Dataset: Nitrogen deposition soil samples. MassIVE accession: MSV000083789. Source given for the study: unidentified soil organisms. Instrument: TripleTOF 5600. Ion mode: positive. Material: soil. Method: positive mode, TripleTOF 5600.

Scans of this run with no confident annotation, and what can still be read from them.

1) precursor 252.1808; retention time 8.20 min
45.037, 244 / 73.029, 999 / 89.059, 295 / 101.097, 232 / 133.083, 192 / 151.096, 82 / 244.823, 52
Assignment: Tentatively 2-[2-(2-butoxyethoxy)ethoxy]ethyl formate, CCCCOCCOCCOCCOC=O (C11H22O5, [M+NH4]+). Class: Carboxylic acids and derivatives.
Possible structures for C11H22O5 [M+NH4]+ (probability): 2-[2-(2-butoxyethoxy)ethoxy]ethyl formate, CCCCOCCOCCOCCOC=O 0.52; none of these 0.48

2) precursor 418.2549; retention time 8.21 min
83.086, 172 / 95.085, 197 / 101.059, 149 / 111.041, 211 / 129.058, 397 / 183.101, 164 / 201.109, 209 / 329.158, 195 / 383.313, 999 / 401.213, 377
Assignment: Low-mass fragments fit 83.086 C6H11+. No confident formula. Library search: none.

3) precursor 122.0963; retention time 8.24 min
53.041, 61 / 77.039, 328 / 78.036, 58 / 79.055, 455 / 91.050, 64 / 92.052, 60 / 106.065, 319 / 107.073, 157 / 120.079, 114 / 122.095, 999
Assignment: Precursor loses C2H7N to 77.039. Low-mass fragments fit 79.055 C6H7+, 77.039 C6H5+. Tentative formulas, best first: C8H12N+ 0.72. If right, neutral C8H11N, [M+H]+. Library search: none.

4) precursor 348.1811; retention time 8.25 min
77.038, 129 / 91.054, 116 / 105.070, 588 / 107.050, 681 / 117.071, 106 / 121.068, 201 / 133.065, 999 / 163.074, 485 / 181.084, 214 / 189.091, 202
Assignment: Likely formula C19H22O5 ([M+NH4]+, ion C19H26NO5+).
Possible structures for C19H22O5 [M+NH4]+ (probability): OCC(O)COc1ccc(Cc2ccc(OCC3CO3)cc2)cc1 0.18; OCC(O)COc1ccccc1Cc1ccccc1OCC1CO1 0.06; OCC(O)COc1ccccc1Cc1ccc(OCC2CO2)cc1 0.05; none of these 0.71

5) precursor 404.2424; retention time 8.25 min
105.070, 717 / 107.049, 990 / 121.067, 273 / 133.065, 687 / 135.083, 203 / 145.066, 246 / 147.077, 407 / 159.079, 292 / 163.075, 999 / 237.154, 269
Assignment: Likely formula C23H33NO5 ([M+H]+, ion C23H34NO5+).

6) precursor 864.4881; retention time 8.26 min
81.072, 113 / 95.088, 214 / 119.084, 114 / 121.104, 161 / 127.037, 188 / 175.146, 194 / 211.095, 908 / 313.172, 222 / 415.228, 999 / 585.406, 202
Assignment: No confident formula. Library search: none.

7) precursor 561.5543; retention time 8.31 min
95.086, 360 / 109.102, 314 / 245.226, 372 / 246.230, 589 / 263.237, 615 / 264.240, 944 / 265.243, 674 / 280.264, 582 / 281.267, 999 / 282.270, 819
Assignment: Low-mass fragments fit 109.102 C8H13+, 95.086 C7H11+. No confident formula. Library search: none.

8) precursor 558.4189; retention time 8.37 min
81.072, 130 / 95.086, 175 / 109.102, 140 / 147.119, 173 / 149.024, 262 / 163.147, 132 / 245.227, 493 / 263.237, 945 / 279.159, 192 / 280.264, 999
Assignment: Low-mass fragments fit 109.102 C8H13+, 95.086 C7H11+. No confident formula. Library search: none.

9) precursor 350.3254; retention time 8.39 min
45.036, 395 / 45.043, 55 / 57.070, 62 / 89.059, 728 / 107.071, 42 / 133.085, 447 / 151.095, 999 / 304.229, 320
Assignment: Likely formula C19H40O4 ([M+NH4]+, ion C19H44NO4+). Much of the strong signal is not assigned to this ion.

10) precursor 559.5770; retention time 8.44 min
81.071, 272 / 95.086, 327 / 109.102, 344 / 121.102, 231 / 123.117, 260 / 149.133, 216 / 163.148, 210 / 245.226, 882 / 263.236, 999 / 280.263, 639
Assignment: Low-mass fragments fit 123.117 C9H15+, 121.102 C9H13+, 109.102 C8H13+, 95.086 C7H11+, 81.071 C6H9+. No confident formula. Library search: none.

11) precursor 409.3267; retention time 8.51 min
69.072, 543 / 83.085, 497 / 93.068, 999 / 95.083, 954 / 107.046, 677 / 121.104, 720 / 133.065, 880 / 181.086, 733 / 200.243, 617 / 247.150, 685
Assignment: Low-mass fragments fit 83.085 C6H11+. No confident formula. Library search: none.

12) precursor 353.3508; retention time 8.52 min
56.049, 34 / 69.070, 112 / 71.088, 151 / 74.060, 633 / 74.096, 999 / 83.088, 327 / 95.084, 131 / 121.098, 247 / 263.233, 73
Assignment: Low-mass fragments fit 74.096 C4H12N+, 74.060 C3H8NO+, 69.070 C5H9+. No confident formula. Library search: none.

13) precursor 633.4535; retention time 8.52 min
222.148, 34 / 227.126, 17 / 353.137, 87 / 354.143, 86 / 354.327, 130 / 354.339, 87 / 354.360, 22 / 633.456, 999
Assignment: Tentative composition C32H66NaO10+. This ion alone may not settle the call.

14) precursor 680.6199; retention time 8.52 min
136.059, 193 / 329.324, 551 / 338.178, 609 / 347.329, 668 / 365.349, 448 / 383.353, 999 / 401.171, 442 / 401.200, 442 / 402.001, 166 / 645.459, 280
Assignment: Tentative composition C42H82NO5+.

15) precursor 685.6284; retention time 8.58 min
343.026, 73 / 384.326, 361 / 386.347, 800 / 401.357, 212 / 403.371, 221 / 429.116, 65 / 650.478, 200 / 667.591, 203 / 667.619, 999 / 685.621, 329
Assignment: Precursor loses H2O to 667.619. Likely formula C44H80N2O3 ([M+H]+, ion C44H81N2O3+).
Possible structures for C44H80N2O3 [M+H]+ (probability): CCCCCCCCCCCCCCCCCC(=O)NCc1cccc(CNC(=O)CCCCCCCCCCC(O)CCCCCC)c1 0.16; CCCCCCCCCCCCCCCCCC(=O)NCc1cccc(CNC(=O)CCCCCCCCCCCCCCCCCO)c1 (in silico) 0.03; none of these 0.81

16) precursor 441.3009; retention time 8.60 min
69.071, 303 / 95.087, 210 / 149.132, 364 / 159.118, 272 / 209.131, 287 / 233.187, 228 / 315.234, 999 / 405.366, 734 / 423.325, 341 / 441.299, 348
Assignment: Tentative composition C28H41O4+. This ion alone may not settle the call.

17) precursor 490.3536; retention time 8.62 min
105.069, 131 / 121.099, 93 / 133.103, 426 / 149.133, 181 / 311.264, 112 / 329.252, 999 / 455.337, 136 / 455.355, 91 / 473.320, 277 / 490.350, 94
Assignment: Tentative composition C29H48NO5+.

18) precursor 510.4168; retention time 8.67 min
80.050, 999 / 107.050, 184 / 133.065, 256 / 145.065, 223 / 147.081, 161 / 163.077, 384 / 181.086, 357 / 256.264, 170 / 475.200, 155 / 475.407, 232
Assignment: Low-mass fragments fit 107.050 C7H7O+, 80.050 C5H6N+. Tentative formulas, best first: C30H56NO5+ 0.69. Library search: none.

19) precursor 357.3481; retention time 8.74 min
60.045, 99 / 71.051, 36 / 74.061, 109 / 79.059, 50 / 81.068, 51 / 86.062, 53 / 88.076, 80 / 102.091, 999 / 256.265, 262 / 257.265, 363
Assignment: Tentative composition C21H45N2O2+.
Possible structures for C21H44N2O2 [M+H]+ (probability): N-[1-(2-hydroxyethylamino)propyl]hexadecanamide, CCCCCCCCCCCCCCCC(=O)NC(CC)NCCO 0.23; none of these 0.77

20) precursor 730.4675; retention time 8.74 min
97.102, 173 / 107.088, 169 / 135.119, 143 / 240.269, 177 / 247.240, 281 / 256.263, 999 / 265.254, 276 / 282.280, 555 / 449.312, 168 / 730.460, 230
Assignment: Low-mass fragments fit 97.102 C7H13+. No confident formula. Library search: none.

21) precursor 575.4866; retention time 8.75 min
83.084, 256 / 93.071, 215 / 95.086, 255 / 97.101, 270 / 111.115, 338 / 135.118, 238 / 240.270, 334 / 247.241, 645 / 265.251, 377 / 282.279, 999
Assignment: Low-mass fragments fit 135.118 C10H15+, 97.101 C7H13+, 95.086 C7H11+, 93.071 C7H9+. No confident formula. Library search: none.

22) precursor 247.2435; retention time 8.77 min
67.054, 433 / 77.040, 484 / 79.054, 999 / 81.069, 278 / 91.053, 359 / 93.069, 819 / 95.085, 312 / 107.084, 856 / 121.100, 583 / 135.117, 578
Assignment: Low-mass fragments fit 135.117 C10H15+. No confident formula. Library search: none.

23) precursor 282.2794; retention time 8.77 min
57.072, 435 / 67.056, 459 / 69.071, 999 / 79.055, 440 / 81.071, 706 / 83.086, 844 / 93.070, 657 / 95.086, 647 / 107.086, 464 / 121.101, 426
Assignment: Composition C18H36NO+; not identified further.

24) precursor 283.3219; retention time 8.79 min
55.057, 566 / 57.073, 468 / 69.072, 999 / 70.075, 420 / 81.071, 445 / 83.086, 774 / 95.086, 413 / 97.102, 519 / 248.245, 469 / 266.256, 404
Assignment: Low-mass fragments fit 83.086 C6H11+, 81.071 C6H9+. No confident formula. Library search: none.

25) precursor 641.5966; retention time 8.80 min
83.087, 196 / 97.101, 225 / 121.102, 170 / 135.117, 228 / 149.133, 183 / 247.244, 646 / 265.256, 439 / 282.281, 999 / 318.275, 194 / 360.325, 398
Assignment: Low-mass fragments fit 149.133 C11H17+, 121.102 C9H13+, 97.101 C7H13+. No confident formula. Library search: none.

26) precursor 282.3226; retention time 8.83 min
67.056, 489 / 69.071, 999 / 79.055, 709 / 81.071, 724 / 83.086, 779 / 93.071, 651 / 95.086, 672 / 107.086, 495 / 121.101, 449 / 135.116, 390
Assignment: Low-mass fragments fit 81.071 C6H9+, 79.055 C6H7+. No confident formula. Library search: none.

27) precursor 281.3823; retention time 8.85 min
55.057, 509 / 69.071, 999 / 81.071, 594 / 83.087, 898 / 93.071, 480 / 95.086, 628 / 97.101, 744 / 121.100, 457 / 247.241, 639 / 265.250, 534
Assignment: Low-mass fragments fit 81.071 C6H9+. No confident formula. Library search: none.

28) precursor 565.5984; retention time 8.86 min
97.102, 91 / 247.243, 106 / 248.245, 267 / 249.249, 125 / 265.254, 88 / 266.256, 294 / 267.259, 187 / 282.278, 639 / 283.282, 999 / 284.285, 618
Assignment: Low-mass fragments fit 97.102 C7H13+. No confident formula. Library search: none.

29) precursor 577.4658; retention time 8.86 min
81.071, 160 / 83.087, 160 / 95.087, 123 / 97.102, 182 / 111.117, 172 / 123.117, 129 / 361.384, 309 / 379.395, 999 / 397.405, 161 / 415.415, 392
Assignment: Precursor loses C6H10O5 to 415.415, C6H12O6 to 397.405. Likely CC(O)CCCCCCCCCCCCCCCCCCCCCC(O)CCOC1OC(CO)C(O)C(O)C1O or a close isomer (C32H64O8, [M+H]+). Class: Fatty Acyls.
Possible structures for C32H64O8 [M+H]+ (probability): CC(O)CCCCCCCCCCCCCCCCCCCCCC(O)CCOC1OC(CO)C(O)C(O)C1O 0.41; none of these 0.59

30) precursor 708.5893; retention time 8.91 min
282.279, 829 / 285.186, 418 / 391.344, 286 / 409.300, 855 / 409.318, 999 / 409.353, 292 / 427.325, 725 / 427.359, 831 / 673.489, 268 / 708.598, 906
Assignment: No confident formula. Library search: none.
